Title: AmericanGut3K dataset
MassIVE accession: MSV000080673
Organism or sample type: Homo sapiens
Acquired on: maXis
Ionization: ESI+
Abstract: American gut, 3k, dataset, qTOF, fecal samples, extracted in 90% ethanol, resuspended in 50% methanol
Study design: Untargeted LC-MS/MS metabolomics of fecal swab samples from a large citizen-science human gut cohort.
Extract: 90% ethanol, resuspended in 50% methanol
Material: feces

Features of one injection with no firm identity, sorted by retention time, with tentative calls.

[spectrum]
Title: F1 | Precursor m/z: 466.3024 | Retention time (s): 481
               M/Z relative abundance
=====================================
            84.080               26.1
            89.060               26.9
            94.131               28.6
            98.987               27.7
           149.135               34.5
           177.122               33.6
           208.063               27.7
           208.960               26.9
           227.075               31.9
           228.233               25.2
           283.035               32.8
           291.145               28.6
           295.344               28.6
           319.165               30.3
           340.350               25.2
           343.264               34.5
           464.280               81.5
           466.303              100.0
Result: Low-mass fragments fit 89.060 C4H9O2+.

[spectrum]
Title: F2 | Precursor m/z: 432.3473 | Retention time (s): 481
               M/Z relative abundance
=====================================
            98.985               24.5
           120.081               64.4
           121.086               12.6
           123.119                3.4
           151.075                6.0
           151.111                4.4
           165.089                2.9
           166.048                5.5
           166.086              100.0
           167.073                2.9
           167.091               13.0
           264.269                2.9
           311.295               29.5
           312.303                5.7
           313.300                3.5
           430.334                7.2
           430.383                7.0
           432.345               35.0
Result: Likely N-Stearoyl phenylalanine, CCCCCCCCCCCCCCCCCC(=O)NC(Cc1ccccc1)C(=O)O or a close isomer (C27H45NO3, [M+H]+).
Ranked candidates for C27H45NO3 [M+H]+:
- N-Stearoyl phenylalanine, CCCCCCCCCCCCCCCCCC(=O)NC(Cc1ccccc1)C(=O)O (0.77)
- other (0.23)
Fragment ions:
- 120.081 = C8H10N+
- 151.075 = C9H11O2+
- 166.086 = C9H12NO2+
- 311.295 = C20H39O2+
- 432.345 = precursor

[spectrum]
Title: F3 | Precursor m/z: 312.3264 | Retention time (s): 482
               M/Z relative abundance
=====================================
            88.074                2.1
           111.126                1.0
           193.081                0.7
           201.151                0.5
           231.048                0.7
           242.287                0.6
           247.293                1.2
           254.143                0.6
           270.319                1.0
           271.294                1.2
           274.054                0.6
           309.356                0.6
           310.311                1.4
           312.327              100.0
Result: Ion formula C20H42NO+; adduct and structure open. A better scan would help confirm this.

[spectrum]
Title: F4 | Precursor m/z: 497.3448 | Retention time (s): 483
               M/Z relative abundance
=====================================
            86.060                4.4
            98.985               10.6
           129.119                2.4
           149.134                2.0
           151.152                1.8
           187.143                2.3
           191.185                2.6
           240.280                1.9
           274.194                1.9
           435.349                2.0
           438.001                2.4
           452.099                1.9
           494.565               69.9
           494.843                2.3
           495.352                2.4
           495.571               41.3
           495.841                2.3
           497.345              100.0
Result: Ion formula C26H50NaO7+; adduct and structure open. Another ion of the same compound would help confirm this. Much of the strong signal is not assigned to this ion.

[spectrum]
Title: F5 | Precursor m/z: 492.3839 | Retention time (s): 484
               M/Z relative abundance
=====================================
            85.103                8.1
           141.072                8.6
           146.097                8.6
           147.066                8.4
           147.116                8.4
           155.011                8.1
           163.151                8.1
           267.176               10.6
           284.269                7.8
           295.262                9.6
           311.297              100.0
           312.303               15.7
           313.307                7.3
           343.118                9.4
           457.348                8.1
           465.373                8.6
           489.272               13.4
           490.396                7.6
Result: Low-mass fragments fit 147.066 C7H7N4+, 146.097 C10H12N+.

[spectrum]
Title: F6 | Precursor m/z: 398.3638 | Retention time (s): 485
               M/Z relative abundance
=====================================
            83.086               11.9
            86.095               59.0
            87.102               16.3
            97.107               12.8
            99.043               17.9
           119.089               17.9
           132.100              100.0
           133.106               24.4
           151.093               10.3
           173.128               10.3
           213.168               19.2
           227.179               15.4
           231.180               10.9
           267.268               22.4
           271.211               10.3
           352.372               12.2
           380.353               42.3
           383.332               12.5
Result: Ion formula probably C24H48NO3+. Much of the strong signal is not assigned to this ion.

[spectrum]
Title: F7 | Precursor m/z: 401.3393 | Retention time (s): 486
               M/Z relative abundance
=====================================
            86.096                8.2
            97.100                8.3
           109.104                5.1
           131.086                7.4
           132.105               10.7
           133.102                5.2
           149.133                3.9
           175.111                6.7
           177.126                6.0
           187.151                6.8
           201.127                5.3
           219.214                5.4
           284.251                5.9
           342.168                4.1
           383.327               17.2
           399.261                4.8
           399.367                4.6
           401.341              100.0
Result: Low-mass fragments fit 149.133 C11H17+, 133.102 C10H13+, 131.086 C10H11+, 86.096 C5H12N+.

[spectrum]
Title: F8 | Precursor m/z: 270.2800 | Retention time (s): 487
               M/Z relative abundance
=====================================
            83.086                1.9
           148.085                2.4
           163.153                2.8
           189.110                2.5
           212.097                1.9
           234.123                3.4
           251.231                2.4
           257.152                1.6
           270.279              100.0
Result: Ion formula C17H36NO+; adduct and structure open. A better scan would help confirm this.

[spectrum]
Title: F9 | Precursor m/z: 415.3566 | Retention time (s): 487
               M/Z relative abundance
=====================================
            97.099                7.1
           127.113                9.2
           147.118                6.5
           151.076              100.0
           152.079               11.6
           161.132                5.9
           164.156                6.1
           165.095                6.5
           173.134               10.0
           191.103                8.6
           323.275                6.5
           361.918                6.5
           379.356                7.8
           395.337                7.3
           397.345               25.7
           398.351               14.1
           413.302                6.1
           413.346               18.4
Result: Ion formula probably C28H47O2+.
Ranked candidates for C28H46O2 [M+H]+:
- dehydro-gamma-tocopherol, Cc1c(O)cc2c(c1C)OC(C)(CCCC(C)CCCC(C)CCCC(C)C)C=C2 (0.15)
- CC(=CCCC1(C)CCc2cc(O)c(C)c(C)c2O1)CCCC(C)CCCC(C)C (0.09)
- CC(=CCCC(C)CCCC1(C)CCc2cc(O)c(C)c(C)c2O1)CCCC(C)C (0.08)
- CC(C)=CCCC(C)CCCC(C)CCCC1(C)CCc2cc(O)c(C)c(C)c2O1 (0.05)
- CC(C)=CCCC(C)CCCC(C)CCCC1(C)CCc2c(C)c(O)cc(C)c2O1 (0.04)
- other (0.59)
Fragment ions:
- 151.076 = C9H11O2+
- 161.132 = C12H17+

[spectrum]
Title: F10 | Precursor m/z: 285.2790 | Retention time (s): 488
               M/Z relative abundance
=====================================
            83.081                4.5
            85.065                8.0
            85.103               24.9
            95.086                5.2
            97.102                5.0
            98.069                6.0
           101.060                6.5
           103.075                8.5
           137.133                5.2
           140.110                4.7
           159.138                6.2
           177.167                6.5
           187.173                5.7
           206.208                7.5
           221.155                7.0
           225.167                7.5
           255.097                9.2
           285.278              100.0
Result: Ion C18H37O2+, likely [M+H]+ of C18H36O2; structure open.

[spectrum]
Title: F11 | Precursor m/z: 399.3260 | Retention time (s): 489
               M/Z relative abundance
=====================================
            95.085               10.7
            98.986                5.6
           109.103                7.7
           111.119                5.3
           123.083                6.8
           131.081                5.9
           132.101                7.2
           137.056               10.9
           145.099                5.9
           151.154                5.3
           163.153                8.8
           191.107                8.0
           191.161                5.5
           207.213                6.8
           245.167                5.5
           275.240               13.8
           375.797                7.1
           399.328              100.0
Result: Ion formula probably C27H43O2+.

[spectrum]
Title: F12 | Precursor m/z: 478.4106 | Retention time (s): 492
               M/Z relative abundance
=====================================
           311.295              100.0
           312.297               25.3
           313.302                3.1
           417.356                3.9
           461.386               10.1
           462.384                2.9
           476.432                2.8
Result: Ion formula C26H56NO6+; adduct and structure open. Much of the strong signal is not assigned to this ion.

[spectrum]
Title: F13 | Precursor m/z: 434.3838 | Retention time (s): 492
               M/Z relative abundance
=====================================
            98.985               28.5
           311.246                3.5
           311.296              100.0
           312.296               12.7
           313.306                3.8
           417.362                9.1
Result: Ion formula C24H52NO5+; adduct and structure open. Much of the strong signal is not assigned to this ion.

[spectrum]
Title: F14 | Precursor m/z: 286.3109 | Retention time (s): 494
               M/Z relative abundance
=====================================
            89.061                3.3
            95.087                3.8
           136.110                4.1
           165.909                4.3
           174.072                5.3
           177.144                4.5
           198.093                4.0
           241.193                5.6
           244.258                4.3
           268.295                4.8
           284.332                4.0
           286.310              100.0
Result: Ion formula C18H40NO+; adduct and structure open. A better scan would help confirm this.

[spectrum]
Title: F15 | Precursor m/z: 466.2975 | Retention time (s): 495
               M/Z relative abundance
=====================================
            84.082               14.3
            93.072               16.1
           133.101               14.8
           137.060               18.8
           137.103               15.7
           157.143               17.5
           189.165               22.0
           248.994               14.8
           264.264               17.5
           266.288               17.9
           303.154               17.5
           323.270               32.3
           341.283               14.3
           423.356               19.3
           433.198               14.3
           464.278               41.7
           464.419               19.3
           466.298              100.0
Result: Ion formula probably C26H44NO4S+. A better scan would help confirm this.

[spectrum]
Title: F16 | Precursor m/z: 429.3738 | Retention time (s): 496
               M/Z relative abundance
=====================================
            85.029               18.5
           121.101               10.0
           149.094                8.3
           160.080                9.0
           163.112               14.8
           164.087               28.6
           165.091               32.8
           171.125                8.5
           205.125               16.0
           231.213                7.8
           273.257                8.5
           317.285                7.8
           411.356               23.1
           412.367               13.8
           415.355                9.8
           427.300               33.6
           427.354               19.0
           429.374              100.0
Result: Ion formula C29H49O2+; adduct and structure open. A better scan would help confirm this.

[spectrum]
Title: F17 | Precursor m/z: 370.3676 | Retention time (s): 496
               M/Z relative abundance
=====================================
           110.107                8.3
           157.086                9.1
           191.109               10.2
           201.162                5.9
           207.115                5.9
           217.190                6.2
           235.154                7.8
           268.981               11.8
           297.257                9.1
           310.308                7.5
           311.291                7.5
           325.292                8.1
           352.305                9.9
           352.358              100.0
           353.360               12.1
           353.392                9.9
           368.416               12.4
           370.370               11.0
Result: Ion formula probably C23H48NO2+.
Fragment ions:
- 352.358 = C23H46NO+ loss of H2O
- 370.370 = precursor

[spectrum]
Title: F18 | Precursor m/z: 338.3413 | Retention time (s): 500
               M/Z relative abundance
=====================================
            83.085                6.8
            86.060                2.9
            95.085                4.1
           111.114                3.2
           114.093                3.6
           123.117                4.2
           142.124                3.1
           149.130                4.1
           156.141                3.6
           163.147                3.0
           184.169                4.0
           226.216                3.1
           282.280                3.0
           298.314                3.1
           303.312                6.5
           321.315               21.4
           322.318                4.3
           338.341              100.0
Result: Likely the lipid FA 22:1 amide (C22H43NO, [M+H]+).

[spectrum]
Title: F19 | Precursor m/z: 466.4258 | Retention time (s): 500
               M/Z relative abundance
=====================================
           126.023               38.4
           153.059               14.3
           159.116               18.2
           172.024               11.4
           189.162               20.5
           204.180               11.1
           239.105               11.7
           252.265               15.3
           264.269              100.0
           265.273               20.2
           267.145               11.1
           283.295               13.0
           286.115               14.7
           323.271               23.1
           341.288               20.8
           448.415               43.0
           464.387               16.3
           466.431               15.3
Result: Tentatively the lipid Cer 29:2;O2 (C29H55NO3, [M+H]+).

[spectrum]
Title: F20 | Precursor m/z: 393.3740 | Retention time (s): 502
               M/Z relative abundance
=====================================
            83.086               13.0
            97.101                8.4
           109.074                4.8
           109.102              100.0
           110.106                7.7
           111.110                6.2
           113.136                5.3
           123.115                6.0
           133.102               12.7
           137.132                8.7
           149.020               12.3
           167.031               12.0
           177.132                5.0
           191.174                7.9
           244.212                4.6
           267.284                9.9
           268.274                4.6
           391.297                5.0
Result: Ion formula probably C26H49O2+. A better scan would help confirm this.
Fragment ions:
- 83.086 = C6H11+
- 97.101 = C7H13+
- 109.102 = C8H13+
- 133.102 = C10H13+
- 137.132 = C10H17+

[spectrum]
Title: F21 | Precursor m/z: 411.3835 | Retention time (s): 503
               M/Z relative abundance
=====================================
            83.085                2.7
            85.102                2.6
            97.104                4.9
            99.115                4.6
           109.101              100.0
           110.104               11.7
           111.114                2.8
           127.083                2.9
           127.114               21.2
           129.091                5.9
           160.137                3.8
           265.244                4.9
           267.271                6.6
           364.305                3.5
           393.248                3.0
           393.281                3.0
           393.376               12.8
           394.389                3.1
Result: Ion C26H51O3+, likely [M+H]+ of C26H50O3; structure open. A better scan would help confirm this.
Ranked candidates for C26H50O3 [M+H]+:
- 4-(oxolan-2-yl)butan-2-yl octadecanoate, CCCCCCCCCCCCCCCCCC(=O)OC(C)CCC1CCCO1 (0.13)
- other (0.87)
Fragment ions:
- 109.101 = C8H13+
- 129.091 = C7H13O2+

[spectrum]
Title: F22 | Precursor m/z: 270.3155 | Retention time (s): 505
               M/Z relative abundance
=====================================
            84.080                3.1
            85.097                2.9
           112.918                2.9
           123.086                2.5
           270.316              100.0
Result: Ion formula C18H40N+; adduct and structure open.

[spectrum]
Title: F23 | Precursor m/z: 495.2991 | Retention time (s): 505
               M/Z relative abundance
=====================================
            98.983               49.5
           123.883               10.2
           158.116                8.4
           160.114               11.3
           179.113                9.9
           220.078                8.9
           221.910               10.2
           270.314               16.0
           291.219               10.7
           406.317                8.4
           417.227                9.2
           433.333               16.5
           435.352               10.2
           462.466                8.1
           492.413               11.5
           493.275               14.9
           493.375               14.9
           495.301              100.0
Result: Ion formula C29H45NaO3P+; adduct and structure open. Another ion of the same compound would help confirm this.

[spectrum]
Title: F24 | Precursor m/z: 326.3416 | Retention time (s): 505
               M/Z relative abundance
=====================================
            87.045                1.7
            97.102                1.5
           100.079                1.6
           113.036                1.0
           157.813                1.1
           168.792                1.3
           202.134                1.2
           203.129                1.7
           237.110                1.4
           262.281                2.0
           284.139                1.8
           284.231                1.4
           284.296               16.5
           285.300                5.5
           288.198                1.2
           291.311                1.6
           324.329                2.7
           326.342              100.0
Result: Ion formula C21H44NO+; adduct and structure open. A better scan would help confirm this.

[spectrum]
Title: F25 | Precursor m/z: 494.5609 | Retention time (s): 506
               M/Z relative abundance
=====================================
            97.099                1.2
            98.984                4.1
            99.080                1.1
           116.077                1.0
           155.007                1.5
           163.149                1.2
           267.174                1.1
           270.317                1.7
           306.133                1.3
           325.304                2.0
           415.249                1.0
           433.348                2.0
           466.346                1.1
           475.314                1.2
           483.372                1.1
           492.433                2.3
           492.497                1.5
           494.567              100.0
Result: Low-mass fragments fit 163.149 C12H19+.
